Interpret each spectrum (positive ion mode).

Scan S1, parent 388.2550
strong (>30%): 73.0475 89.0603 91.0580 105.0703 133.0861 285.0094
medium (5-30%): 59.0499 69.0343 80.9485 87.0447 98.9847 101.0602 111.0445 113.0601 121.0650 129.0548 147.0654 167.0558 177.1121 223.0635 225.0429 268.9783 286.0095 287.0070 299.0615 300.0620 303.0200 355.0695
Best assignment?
Fragments with one fitting formula: 129.0548 C6H9O3+, 121.0650 C8H9O+, 113.0601 C6H9O2+, 111.0445 C6H7O2+, 105.0703 C8H9+, 101.0602 C5H9O2+, 89.0603 C4H9O2+, 87.0447 C4H7O2+, 69.0343 C4H5O+, 59.0499 C3H7O+. Commonly read as 89.0603 (polyethylene glycol unit), though other structures fit. Retention time: 14.1 min.

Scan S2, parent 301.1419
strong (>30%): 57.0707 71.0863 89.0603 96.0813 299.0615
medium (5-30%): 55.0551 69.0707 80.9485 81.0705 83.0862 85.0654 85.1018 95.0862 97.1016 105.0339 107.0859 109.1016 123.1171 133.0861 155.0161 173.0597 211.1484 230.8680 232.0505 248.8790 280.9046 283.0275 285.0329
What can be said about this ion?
Fragments with one fitting formula: 123.1171 C9H15+, 109.1016 C8H13+, 107.0859 C8H11+, 97.1016 C7H13+, 96.0813 C6H10N+, 95.0862 C7H11+, 89.0603 C4H9O2+, 85.1018 C6H13+, 85.0654 C5H9O+, 83.0862 C6H11+, 81.0705 C6H9+, 71.0863 C5H11+, 69.0707 C5H9+, 57.0707 C4H9+. Commonly read as 89.0603 (polyethylene glycol unit), though other structures fit. Retention time: 14.1 min.

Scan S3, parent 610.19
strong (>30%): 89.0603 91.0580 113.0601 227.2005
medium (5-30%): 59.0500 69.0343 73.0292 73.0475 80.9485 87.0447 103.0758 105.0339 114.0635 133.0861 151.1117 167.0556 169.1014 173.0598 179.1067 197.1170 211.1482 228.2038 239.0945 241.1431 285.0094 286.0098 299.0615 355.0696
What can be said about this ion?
Fragments with one fitting formula: 169.1014 C13H13+, 113.0601 C6H9O2+, 103.0758 C5H11O2+, 89.0603 C4H9O2+, 87.0447 C4H7O2+, 73.0292 C3H5O2+, 69.0343 C4H5O+, 59.0500 C3H7O+. Commonly read as 89.0603 (polyethylene glycol unit), though other structures fit. Retention time: 14.1 min.

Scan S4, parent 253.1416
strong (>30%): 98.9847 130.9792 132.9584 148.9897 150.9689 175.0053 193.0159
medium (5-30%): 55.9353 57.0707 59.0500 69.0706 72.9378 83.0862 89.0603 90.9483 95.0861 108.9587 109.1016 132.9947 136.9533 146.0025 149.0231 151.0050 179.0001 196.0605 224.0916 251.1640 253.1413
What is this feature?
Fragments with one fitting formula: 109.1016 C8H13+, 95.0861 C7H11+, 89.0603 C4H9O2+, 83.0862 C6H11+, 69.0706 C5H9+, 59.0500 C3H7O+. Commonly read as 89.0603 (polyethylene glycol unit), though other structures fit. Retention time: 14.1 min.

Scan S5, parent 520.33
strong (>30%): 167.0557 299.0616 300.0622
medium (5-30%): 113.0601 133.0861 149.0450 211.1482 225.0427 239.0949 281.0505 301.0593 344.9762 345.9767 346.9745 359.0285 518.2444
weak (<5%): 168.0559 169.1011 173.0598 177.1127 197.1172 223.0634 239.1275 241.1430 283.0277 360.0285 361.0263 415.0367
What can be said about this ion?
Likely siloxane background ion. (p = 0.95). Retention time: 14.1 min.

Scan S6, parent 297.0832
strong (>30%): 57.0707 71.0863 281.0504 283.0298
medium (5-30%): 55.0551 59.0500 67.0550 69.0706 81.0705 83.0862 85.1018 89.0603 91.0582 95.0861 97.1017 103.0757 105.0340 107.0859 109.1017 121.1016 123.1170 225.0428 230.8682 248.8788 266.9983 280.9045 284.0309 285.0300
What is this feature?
Fragments with one fitting formula: 107.0859 C8H11+, 103.0757 C5H11O2+, 95.0861 C7H11+, 89.0603 C4H9O2+, 85.1018 C6H13+, 83.0862 C6H11+, 81.0705 C6H9+, 71.0863 C5H11+, 69.0706 C5H9+, 67.0550 C5H7+. Commonly read as 89.0603 (polyethylene glycol unit), though other structures fit. Retention time: 14.1 min.

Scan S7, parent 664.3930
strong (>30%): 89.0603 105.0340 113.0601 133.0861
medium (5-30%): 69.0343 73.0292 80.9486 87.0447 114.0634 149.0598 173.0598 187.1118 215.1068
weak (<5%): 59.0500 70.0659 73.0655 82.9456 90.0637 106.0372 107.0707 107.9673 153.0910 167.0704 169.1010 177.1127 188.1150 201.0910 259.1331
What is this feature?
Fragments with one fitting formula: 113.0601 C6H9O2+, 89.0603 C4H9O2+, 87.0447 C4H7O2+, 73.0292 C3H5O2+, 69.0343 C4H5O+. Commonly read as 89.0603 (polyethylene glycol unit), though other structures fit. Retention time: 14.2 min.

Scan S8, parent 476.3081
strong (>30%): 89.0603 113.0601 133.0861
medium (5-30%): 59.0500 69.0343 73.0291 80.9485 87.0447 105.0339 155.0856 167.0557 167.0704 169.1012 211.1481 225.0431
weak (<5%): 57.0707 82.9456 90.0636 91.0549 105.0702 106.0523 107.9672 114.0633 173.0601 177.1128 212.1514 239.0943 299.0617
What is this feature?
Fragments with one fitting formula: 113.0601 C6H9O2+, 89.0603 C4H9O2+, 87.0447 C4H7O2+, 73.0291 C3H5O2+, 69.0343 C4H5O+, 59.0500 C3H7O+. Commonly read as 89.0603 (polyethylene glycol unit), though other structures fit. Retention time: 14.2 min.

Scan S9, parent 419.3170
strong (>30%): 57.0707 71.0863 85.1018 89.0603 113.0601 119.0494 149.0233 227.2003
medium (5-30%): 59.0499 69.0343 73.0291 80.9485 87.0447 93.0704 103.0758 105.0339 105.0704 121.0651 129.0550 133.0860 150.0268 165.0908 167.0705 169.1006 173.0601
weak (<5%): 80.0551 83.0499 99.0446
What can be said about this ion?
Fragments with one fitting formula: 129.0550 C6H9O3+, 121.0651 C8H9O+, 113.0601 C6H9O2+, 105.0704 C8H9+, 103.0758 C5H11O2+, 93.0704 C7H9+, 89.0603 C4H9O2+, 87.0447 C4H7O2+, 85.1018 C6H13+, 73.0291 C3H5O2+, 71.0863 C5H11+, 69.0343 C4H5O+, 59.0499 C3H7O+. Commonly read as 89.0603 (polyethylene glycol unit), though other structures fit. Retention time: 14.2 min.

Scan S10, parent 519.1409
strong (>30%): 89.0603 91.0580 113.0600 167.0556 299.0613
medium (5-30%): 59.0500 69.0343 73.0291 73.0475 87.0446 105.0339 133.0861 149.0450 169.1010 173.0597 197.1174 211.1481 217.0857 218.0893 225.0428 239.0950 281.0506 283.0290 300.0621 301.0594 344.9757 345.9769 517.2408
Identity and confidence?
Likely metal adduct ion. (p = 0.79). Retention time: 14.2 min.

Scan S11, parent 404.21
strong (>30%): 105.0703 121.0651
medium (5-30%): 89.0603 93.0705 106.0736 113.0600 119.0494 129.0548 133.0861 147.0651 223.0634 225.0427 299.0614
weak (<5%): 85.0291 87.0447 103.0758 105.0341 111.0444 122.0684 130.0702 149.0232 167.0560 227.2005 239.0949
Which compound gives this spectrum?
Fragments with one fitting formula: 129.0548 C6H9O3+, 121.0651 C8H9O+, 113.0600 C6H9O2+, 105.0703 C8H9+, 93.0705 C7H9+, 89.0603 C4H9O2+. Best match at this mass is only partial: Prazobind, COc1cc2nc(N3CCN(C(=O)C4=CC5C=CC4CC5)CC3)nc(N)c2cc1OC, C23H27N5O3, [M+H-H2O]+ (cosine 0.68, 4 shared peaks). Retention time: 14.2 min.

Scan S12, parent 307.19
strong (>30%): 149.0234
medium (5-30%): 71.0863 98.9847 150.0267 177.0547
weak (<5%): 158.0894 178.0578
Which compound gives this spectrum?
Fragments with one fitting formula: 71.0863 C5H11+. Retention time: 14.2 min.

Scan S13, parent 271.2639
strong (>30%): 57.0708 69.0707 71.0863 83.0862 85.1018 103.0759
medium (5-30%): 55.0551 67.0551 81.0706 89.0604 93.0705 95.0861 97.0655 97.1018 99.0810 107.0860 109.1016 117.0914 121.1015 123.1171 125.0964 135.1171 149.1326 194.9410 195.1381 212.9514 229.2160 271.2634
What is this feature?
Fragments with one fitting formula: 117.0914 C6H13O2+, 103.0759 C5H11O2+, 99.0810 C6H11O+, 97.1018 C7H13+, 89.0604 C4H9O2+, 85.1018 C6H13+, 83.0862 C6H11+, 71.0863 C5H11+, 69.0707 C5H9+, 67.0551 C5H7+. Commonly read as 89.0604 (polyethylene glycol unit), though other structures fit. Retention time: 14.2 min.

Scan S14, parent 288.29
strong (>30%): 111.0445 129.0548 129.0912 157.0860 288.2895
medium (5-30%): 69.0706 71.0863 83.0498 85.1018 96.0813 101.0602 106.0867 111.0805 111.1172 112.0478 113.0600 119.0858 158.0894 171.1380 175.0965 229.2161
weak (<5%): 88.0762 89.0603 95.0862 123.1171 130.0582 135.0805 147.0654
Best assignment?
Fragments with one fitting formula: 106.0867 C4H12NO2+, 85.1018 C6H13+, 83.0498 C5H7O+, 71.0863 C5H11+, 69.0706 C5H9+. Retention time: 14.2 min.

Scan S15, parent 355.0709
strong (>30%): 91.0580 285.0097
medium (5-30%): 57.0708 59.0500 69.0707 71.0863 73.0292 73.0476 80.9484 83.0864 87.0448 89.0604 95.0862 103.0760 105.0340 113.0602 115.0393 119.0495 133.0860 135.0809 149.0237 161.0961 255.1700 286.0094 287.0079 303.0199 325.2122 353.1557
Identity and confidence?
Likely siloxane background ion. (p = 0.95). Retention time: 14.2 min.

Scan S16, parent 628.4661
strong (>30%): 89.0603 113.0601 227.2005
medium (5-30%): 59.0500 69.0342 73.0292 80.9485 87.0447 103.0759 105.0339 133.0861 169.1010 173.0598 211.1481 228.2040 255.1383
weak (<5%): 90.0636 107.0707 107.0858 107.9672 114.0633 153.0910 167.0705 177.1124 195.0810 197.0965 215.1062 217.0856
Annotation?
Fragments with one fitting formula: 113.0601 C6H9O2+, 103.0759 C5H11O2+, 89.0603 C4H9O2+, 87.0447 C4H7O2+, 73.0292 C3H5O2+, 69.0342 C4H5O+, 59.0500 C3H7O+. Commonly read as 89.0603 (polyethylene glycol unit), though other structures fit. Retention time: 14.3 min.

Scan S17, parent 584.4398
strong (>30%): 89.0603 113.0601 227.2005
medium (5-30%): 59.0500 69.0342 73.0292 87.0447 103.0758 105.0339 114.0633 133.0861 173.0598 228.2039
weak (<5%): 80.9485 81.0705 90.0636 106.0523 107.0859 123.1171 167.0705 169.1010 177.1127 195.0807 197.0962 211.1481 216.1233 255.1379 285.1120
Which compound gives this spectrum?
Fragments with one fitting formula: 113.0601 C6H9O2+, 103.0758 C5H11O2+, 89.0603 C4H9O2+, 87.0447 C4H7O2+, 73.0292 C3H5O2+, 69.0342 C4H5O+, 59.0500 C3H7O+. Commonly read as 89.0603 (polyethylene glycol unit), though other structures fit. Retention time: 14.3 min.

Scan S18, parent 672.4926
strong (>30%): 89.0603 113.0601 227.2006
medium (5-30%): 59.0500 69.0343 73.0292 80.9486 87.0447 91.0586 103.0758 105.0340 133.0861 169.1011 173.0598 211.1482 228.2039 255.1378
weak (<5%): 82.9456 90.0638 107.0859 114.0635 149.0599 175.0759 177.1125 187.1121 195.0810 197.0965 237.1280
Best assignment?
Fragments with one fitting formula: 113.0601 C6H9O2+, 103.0758 C5H11O2+, 89.0603 C4H9O2+, 87.0447 C4H7O2+, 73.0292 C3H5O2+, 69.0343 C4H5O+, 59.0500 C3H7O+. Commonly read as 89.0603 (polyethylene glycol unit), though other structures fit. Retention time: 14.3 min.

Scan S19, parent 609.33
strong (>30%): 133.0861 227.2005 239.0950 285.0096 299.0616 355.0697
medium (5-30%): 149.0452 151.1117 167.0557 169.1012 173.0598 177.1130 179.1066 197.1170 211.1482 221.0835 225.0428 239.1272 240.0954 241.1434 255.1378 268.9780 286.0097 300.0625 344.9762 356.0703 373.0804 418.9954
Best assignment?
Fragments with one fitting formula: 149.0452 C5H9O5+. Retention time: 14.3 min.

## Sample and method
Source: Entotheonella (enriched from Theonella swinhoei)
Acquired on: Q Exactive
Study: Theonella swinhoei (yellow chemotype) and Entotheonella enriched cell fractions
